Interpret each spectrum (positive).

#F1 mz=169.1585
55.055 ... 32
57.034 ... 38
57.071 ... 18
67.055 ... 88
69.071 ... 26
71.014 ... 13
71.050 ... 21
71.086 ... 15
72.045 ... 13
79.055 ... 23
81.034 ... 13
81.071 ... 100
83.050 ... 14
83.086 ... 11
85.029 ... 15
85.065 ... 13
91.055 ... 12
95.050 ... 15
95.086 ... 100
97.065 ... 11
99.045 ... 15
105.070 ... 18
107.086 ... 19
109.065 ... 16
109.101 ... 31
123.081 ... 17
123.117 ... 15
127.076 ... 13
Likely formula C11H20O ([M+H]+, ion C11H21O+). It comes off at 12 s.
Structure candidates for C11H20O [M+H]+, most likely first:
  2-undecenal, CCCCCCCCC=CC=O 0.29
  something else 0.71
Peak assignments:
  m/z 55.055 C4H7+ loss of C7H14O
  m/z 57.034 C3H5O+ loss of C8H16
  m/z 57.071 C4H9+ loss of C7H12O
  m/z 67.055 C5H7+ loss of C6H14O
  m/z 69.071 C5H9+ loss of C6H12O
  m/z 71.050 C4H7O+ loss of C7H14
  m/z 71.086 C5H11+ loss of C6H10O
  m/z 79.055 C6H7+ loss of C5H14O
  m/z 81.071 C6H9+ loss of C5H12O
  m/z 83.050 C5H7O+ loss of C6H14
  m/z 83.086 C6H11+ loss of C5H10O
  m/z 85.065 C5H9O+ loss of C6H12
  m/z 95.086 C7H11+ loss of C4H10O
  m/z 97.065 C6H9O+ loss of C5H12
  m/z 107.086 C8H11+ loss of C3H10O
  m/z 109.101 C8H13+ loss of C3H8O
  m/z 123.117 C9H15+ loss of C2H6O

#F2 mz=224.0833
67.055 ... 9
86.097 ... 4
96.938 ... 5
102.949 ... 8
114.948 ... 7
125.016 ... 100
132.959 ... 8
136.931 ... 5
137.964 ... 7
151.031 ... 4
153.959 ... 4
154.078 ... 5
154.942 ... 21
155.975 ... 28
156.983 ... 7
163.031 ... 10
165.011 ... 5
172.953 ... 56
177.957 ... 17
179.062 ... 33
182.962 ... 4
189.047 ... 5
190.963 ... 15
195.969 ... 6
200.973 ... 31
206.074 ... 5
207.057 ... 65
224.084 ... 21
The ion is C12H15ClNO+. Class: Benzene and substituted derivatives. A better scan would help confirm this. It comes off at 30 s.
Peak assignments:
  m/z 67.055 C5H7+ loss of C7H8ClNO
  m/z 86.097 C5H12N+ loss of C7H3ClO
  m/z 125.016 C7H6Cl+ loss of C5H9NO
  m/z 151.031 C9H8Cl+ loss of C3H7NO
  m/z 163.031 C10H8Cl+ loss of C2H7NO
  m/z 165.011 C9H6ClO+ loss of C3H9N
  m/z 179.062 C11H12Cl+ loss of CH3NO
  m/z 189.047 C12H10Cl+ loss of H2O + NH3
  m/z 206.074 C12H13ClN+ loss of H2O
  m/z 207.057 C12H12ClO+ loss of NH3
  m/z 224.084 C12H15ClNO+ precursor

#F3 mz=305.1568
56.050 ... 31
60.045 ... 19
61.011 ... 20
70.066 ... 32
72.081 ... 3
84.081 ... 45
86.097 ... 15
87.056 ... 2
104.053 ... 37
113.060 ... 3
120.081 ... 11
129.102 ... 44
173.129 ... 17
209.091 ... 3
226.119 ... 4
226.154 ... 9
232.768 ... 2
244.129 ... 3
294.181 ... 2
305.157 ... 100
Fragments with one fitting formula: 120.081 C8H10N+, 113.060 C6H9O2+, 86.097 C5H12N+, 84.081 C5H10N+, 72.081 C4H10N+, 70.066 C4H8N+, 60.045 C2H6NO+, 56.050 C3H6N+. Possible markers: 120.081 (phenylalanine immonium), 86.097 (leucine or isoleucine immonium), 84.081 (lysine or pipecolate immonium). Formula: undetermined. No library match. It comes off at 131 s.

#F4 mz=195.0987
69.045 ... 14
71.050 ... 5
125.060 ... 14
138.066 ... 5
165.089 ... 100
Tentative composition C9H16NaO3+. This ion alone may not settle the call. It comes off at 141 s.
Peak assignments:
  m/z 125.060 C7H9O2+ loss of C2H7NaO
  m/z 165.089 C8H14NaO2+ loss of CH2O

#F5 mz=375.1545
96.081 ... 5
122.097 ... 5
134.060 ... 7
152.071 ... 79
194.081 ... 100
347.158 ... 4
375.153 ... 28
Likely formula C19H22N2O6 ([M+H]+, ion C19H23N2O6+). It comes off at 145 s.
Structure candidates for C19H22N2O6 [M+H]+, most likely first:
  Cc1c(C=O)[nH]c(Cc2[nH]c(C=O)c(C)c2CCC(=O)O)c1CCC(=O)O 0.46
  Cc1c(Cc2[nH]c(C=O)c(CCC(=O)O)c2C)[nH]c(C=O)c1CCC(=O)O (in silico) 0.03
  something else 0.51
Peak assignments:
  m/z 96.081 C6H10N+
  m/z 122.097 C8H12N+
  m/z 134.060 C8H8NO+
  m/z 152.071 C8H10NO2+
  m/z 194.081 C10H12NO3+ loss of C9H11NO3
  m/z 375.153 C19H23N2O6+ precursor

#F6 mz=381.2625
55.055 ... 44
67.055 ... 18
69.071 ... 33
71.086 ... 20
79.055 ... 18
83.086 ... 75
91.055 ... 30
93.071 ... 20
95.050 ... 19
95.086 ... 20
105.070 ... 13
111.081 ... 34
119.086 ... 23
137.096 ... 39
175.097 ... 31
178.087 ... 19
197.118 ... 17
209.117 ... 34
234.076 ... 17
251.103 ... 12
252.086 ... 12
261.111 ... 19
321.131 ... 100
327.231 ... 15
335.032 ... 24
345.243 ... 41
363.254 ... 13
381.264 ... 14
The ion is C22H37O5+. It comes off at 156 s.
Peak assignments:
  m/z 55.055 C4H7+
  m/z 67.055 C5H7+
  m/z 69.071 C5H9+
  m/z 71.086 C5H11+
  m/z 79.055 C6H7+
  m/z 83.086 C6H11+
  m/z 91.055 C7H7+
  m/z 93.071 C7H9+
  m/z 95.050 C6H7O+
  m/z 95.086 C7H11+
  m/z 105.070 C8H9+
  m/z 111.081 C7H11O+
  m/z 119.086 C9H11+
  m/z 137.096 C9H13O+
  m/z 175.097 C8H15O4+
  m/z 197.118 C11H17O3+ loss of C11H20O2
  m/z 345.243 C22H33O3+ loss of 2 H2O
  m/z 363.254 C22H35O4+ loss of H2O
  m/z 381.264 C22H37O5+ precursor

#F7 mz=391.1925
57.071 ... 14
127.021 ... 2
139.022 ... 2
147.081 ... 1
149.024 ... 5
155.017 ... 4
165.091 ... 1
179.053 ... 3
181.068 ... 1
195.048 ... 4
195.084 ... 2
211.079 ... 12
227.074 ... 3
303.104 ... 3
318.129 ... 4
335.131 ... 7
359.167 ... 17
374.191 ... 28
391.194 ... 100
Precursor loses CH4O to 359.167, C4H8 to 335.131. Fragments with one fitting formula: 57.071 C4H9+. Ranked ion formulas (unconfirmed): C22H31O4S+ (94% of fragment height). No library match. It comes off at 170 s.

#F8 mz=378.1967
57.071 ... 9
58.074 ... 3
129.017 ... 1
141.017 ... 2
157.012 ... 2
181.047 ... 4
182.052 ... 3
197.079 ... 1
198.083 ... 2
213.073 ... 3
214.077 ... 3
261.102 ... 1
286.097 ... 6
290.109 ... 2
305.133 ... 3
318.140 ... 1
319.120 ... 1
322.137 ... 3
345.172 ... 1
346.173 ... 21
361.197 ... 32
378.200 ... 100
Precursor loses CH4O to 346.173. Fragments with one fitting formula: 57.071 C4H9+. Formula: undetermined. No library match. It comes off at 174 s.

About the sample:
Organism: Mus musculus
Instrument: Q Exactive Plus
Study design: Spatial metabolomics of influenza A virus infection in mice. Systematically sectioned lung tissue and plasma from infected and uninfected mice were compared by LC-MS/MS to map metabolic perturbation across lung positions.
Treatment: uninfected control
Material: lung tissue
Latitude and longitude as deposited: 35.19 N, 97.44 W
Extract: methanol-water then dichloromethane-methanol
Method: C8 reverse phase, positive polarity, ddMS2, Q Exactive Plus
Health: healthy
Title: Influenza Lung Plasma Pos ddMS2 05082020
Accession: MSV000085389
